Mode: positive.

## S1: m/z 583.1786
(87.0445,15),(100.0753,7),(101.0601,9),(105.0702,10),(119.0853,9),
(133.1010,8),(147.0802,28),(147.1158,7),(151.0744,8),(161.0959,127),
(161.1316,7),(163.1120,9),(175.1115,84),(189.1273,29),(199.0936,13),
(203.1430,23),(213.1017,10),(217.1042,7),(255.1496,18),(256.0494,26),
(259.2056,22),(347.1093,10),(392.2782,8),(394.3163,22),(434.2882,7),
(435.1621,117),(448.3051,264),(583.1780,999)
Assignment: Likely formula C28H32O12 ([M+Na]+, ion C28H32NaO12+). Retention 6.2 min.
Candidates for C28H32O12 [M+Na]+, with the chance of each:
  O=C1OCCOCCOCCOC(=O)c2ccccc2C(=O)OCCOCCOCCOC(=O)c2ccccc21 (10%)
  O=C1OCCOCCOCCOCCOC(=O)c2ccccc2C(=O)OCCOCCOC(=O)c2ccccc21 (in silico) (6%)
  not listed (84%)
Peak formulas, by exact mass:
  583.1780 C28H32NaO12+ (precursor)
  435.1621 C20H28NaO9+
  259.2056 C18H27O+
  256.0494 C16H9NaO2+•
  203.1430 C14H19O+
  199.0936 C8H16NaO4+
  189.1273 C13H17O+
  175.1115 C12H15O+
  161.0959 C11H13O+
  147.0802 C10H11O+
  87.0445 C4H7O2+

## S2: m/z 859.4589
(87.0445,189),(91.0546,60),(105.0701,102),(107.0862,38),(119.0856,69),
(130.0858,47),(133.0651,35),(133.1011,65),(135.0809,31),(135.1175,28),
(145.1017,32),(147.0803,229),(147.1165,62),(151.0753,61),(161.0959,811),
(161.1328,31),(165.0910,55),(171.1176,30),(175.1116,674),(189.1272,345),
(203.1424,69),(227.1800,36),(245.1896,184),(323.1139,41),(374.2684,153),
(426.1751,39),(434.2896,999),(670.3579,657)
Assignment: Low-mass fragments fit 147.1165 C11H15+, 133.1011 C10H13+, 119.0856 C9H11+, 105.0701 C8H9+, 91.0546 C7H7+, 87.0445 C4H7O2+. Retention 6.2 min.

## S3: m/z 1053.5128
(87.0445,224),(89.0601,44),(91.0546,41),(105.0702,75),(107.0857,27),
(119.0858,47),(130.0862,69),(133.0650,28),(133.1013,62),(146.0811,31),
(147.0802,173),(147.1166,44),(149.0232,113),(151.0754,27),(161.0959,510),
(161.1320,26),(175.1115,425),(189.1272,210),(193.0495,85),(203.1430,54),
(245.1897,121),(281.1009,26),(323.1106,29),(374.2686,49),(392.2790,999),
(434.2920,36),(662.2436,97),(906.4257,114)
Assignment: Low-mass fragments fit 133.1013 C10H13+, 130.0862 C6H12NO2+, 105.0702 C8H9+, 87.0445 C4H7O2+. Retention 6.3 min.

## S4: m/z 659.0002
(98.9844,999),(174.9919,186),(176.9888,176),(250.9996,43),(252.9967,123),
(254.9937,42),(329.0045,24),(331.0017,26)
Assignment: Ranked ion formulas (unconfirmed): C15H21N2O23P2+ (score 0.13, explains 95%). Retention 6.3 min.

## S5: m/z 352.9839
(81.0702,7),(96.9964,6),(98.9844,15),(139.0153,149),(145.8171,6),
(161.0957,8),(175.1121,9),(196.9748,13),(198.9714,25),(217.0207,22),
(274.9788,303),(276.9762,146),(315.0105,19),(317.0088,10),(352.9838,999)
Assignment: Likely inorganic or metal-containing ion. Retention 6.3 min.

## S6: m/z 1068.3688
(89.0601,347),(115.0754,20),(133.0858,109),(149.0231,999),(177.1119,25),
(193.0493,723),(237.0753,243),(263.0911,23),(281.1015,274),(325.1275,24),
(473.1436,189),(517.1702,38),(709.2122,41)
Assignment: Likely formula C52H58O23 ([M+NH4]+, ion C52H62NO23+). Retention 6.3 min.
Candidates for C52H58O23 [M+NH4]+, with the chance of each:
  Cochphthester G, O=C(OCCOCCO)c1ccccc1C(=O)OCCOCCOC(=O)c1ccccc1C(=O)OCCOCCOC(=O)c1ccccc1C(=O)OCCOCCOC(=O)c1ccccc1C(=O)OCCOCCO (14%)
  O=C(OCCO)c1ccccc1C(=O)OCCOCCOC(=O)c1ccccc1C(=O)OCCOCCOC(=O)c1ccccc1C(=O)OCCOCCOC(=O)c1ccccc1C(=O)OCCOCCOCCO (in silico) (4%)
  not listed (82%)
Peak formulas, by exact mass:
  709.2122 C36H37O15+
  473.1436 C24H25O10+
  281.1015 C14H17O6+
  237.0753 C12H13O5+
  193.0493 C10H9O4+
  149.0231 C8H5O3+
  133.0858 C6H13O3+
  89.0601 C4H9O2+

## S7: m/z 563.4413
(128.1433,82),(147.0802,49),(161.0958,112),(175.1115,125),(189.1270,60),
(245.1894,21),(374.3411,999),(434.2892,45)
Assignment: Tentative composition C33H59N2O5+. This scan alone may not settle the call. Retention 6.3 min.
Peak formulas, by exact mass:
  434.2892 C25H40NO5+
  374.3411 C25H44NO+
  189.1270 C13H17O+
  175.1115 C12H15O+
  161.0958 C11H13O+
  147.0802 C10H11O+
  128.1433 C8H18N+

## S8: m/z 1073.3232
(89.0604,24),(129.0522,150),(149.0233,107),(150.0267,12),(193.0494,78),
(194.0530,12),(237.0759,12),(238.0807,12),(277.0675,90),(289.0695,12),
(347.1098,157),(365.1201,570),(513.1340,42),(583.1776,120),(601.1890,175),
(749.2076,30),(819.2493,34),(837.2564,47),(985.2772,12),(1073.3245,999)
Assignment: [M+Na]+ of C52H58O23, probably Cochphthester G, O=C(OCCOCCO)c1ccccc1C(=O)OCCOCCOC(=O)c1ccccc1C(=O)OCCOCCOC(=O)c1ccccc1C(=O)OCCOCCOC(=O)c1ccccc1C(=O)OCCOCCO. Likely class: Benzene and substituted derivatives. Retention 6.3 min.
Candidates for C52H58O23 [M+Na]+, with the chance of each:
  Cochphthester G, O=C(OCCOCCO)c1ccccc1C(=O)OCCOCCOC(=O)c1ccccc1C(=O)OCCOCCOC(=O)c1ccccc1C(=O)OCCOCCOC(=O)c1ccccc1C(=O)OCCOCCO (74%)
  not listed (26%)
Peak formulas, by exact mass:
  1073.3245 C52H58NaO23+ (precursor)
  601.1890 C28H34NaO13+
  513.1340 C33H21O6+
  365.1201 C16H22NaO8+
  347.1098 C16H20NaO7+
  193.0494 C10H9O4+
  149.0233 C8H5O3+
  129.0522 C4H10NaO3+
  89.0604 C4H9O2+ (piece *CCOCCO)

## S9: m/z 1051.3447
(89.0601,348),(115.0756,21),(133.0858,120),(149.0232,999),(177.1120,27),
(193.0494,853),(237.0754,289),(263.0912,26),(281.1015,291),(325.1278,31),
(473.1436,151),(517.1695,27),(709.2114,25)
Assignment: Tentative composition C52H59O23+. Retention 6.3 min.
Candidates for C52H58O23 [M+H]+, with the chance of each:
  Cochphthester G, O=C(OCCOCCO)c1ccccc1C(=O)OCCOCCOC(=O)c1ccccc1C(=O)OCCOCCOC(=O)c1ccccc1C(=O)OCCOCCOC(=O)c1ccccc1C(=O)OCCOCCO (16%)
  O=C(OCCO)c1ccccc1C(=O)OCCOCCOC(=O)c1ccccc1C(=O)OCCOCCOC(=O)c1ccccc1C(=O)OCCOCCOC(=O)c1ccccc1C(=O)OCCOCCOCCO (in silico) (6%)
  O=C(O)c1ccccc1C(=O)OCCOCCOCCOCCOC(=O)c1ccccc1C(=O)OCCOCCOC(=O)c1ccccc1C(=O)OCCOCCOCCOCCOC(=O)c1ccccc1C(=O)O (in silico) (3%)
  not listed (75%)
Peak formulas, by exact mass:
  473.1436 C24H25O10+
  281.1015 C14H17O6+
  237.0754 C12H13O5+
  193.0494 C10H9O4+
  149.0232 C8H5O3+
  133.0858 C6H13O3+
  89.0601 C4H9O2+

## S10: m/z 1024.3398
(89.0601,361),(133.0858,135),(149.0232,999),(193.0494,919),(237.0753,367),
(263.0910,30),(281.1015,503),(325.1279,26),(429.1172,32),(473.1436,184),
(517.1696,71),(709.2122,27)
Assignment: Likely formula C50H54O22 ([M+NH4]+, ion C50H58NO22+). Retention 6.3 min.
Candidates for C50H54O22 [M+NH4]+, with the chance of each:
  O=C(OCCO)c1ccccc1C(=O)OCCOCCOC(=O)c1ccccc1C(=O)OCCOCCOC(=O)c1ccccc1C(=O)OCCOCCOC(=O)c1ccccc1C(=O)OCCOCCO (in silico) (6%)
  O=C(O)c1ccccc1C(=O)OCCOCCOC(=O)c1ccccc1C(=O)OCCOCCOC(=O)c1ccccc1C(=O)OCCOCCOC(=O)c1ccccc1C(=O)OCCOCCOCCO (in silico) (6%)
  not listed (88%)
Peak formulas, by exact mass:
  517.1696 C26H29O11+
  473.1436 C24H25O10+
  281.1015 C14H17O6+
  237.0753 C12H13O5+
  193.0494 C10H9O4+
  149.0232 C8H5O3+
  133.0858 C6H13O3+
  89.0601 C4H9O2+

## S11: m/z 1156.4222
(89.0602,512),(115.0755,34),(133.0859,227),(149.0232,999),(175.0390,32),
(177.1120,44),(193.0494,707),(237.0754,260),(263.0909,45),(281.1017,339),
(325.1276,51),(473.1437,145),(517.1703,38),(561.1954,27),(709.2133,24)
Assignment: Likely formula C56H66O25 ([M+NH4]+, ion C56H70NO25+). Likely class: Benzene and substituted derivatives. Retention 6.3 min.
Candidates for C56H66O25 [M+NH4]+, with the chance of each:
  O=C(OCCOCCO)c1ccccc1C(=O)OCCOCCOC(=O)c1ccccc1C(=O)OCCOCCOC(=O)c1ccccc1C(=O)OCCOCCOC(=O)c1ccccc1C(=O)OCCOCCOCCOCCO (in silico) (14%)
  O=C(OCCOCCOCCO)c1ccccc1C(=O)OCCOCCOC(=O)c1ccccc1C(=O)OCCOCCOC(=O)c1ccccc1C(=O)OCCOCCOC(=O)c1ccccc1C(=O)OCCOCCOCCO (in silico) (5%)
  O=C(O)c1ccccc1C(=O)OCCOCCOCCOC(=O)c1ccccc1C(=O)OCCOCCOCCOC(=O)c1ccccc1C(=O)OCCOCCOCCOC(=O)c1ccccc1C(=O)OCCOCCOCCO (in silico) (3%)
  not listed (78%)
Peak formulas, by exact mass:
  473.1437 C24H25O10+
  325.1276 C16H21O7+
  281.1017 C14H17O6+
  263.0909 C14H15O5+
  237.0754 C12H13O5+
  193.0494 C10H9O4+
  177.1120 C8H17O4+
  149.0232 C8H5O3+
  133.0859 C6H13O3+
  89.0602 C4H9O2+

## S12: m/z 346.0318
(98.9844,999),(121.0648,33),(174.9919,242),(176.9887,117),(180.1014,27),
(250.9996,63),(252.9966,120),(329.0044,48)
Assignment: Tentative composition C9H22Cl3NO4P+. What was isolated is the M+2 isotope of that ion. Retention 6.3 min.

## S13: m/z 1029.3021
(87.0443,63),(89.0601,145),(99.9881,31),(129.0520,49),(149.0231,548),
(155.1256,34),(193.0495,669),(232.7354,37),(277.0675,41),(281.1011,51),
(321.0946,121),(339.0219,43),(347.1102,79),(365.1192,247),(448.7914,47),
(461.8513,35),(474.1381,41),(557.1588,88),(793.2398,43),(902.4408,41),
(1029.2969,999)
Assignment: Tentative composition C50H54NaO22+. This ion alone may not settle the call. Retention 6.3 min.
Peak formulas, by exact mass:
  1029.2969 C50H54NaO22+ (precursor)
  347.1102 C16H20NaO7+
  321.0946 C14H18NaO7+
  193.0495 C10H9O4+
  149.0231 C8H5O3+
  129.0520 C4H10NaO3+
  89.0601 C4H9O2+
  87.0443 C4H7O2+

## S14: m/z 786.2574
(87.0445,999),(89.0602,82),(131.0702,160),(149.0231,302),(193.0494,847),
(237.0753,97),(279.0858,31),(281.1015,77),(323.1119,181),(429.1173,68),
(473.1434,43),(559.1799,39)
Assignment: Tentative composition C38H44NO17+. Retention 6.3 min.
Candidates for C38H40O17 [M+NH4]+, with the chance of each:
  CC(=O)OCCOCCOC(=O)c1ccccc1C(=O)OCCOCCOC(=O)c1ccccc1C(=O)OCCOCCOC(=O)c1ccccc1C(=O)O (in silico) (16%)
  not listed (84%)
Peak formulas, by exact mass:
  473.1434 C24H25O10+
  429.1173 C22H21O9+
  323.1119 C16H19O7+
  281.1015 C14H17O6+
  237.0753 C12H13O5+
  193.0494 C10H9O4+
  149.0231 C8H5O3+
  131.0702 C6H11O3+
  89.0602 C4H9O2+
  87.0445 C4H7O2+

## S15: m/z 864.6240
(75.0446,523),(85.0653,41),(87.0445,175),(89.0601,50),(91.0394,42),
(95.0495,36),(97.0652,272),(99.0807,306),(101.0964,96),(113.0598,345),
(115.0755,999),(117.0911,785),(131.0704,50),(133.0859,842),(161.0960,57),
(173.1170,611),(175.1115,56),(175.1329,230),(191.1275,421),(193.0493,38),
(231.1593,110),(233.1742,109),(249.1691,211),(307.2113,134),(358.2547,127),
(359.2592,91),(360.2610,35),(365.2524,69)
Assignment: Likely formula C42H86O16 ([M+NH4]+, ion C42H90NO16+). Retention 6.4 min.
Peak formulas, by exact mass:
  359.2592 C23H35O3+
  307.2113 C15H31O6+
  249.1691 C12H25O5+
  233.1742 C12H25O4+
  231.1593 C12H23O4+
  191.1275 C9H19O4+
  175.1329 C9H19O3+
  175.1115 C12H15O+
  173.1170 C9H17O3+
  161.0960 C11H13O+
  133.0859 C6H13O3+
  131.0704 C6H11O3+
  117.0911 C6H13O2+
  115.0755 C6H11O2+
  113.0598 C6H9O2+
  101.0964 C6H13O+
  99.0807 C6H11O+
  97.0652 C6H9O+
  91.0394 C3H7O3+
  89.0601 C4H9O2+
  87.0445 C4H7O2+
  85.0653 C5H9O+
  75.0446 C3H7O2+

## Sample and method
The study covers: Streptomyces, Micromonospora, Actinomadura, Verrucosispora
Instrument: Q Exactive
Preparation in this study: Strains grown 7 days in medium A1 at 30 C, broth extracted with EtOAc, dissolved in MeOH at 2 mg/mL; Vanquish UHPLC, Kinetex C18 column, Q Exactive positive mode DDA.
Time: 7 days
Medium: medium A1
Material: bacterial culture crude extract
Extract: ethyl acetate
Method: Q Exactive, C18, positive mode
Strain: PTE-005
Data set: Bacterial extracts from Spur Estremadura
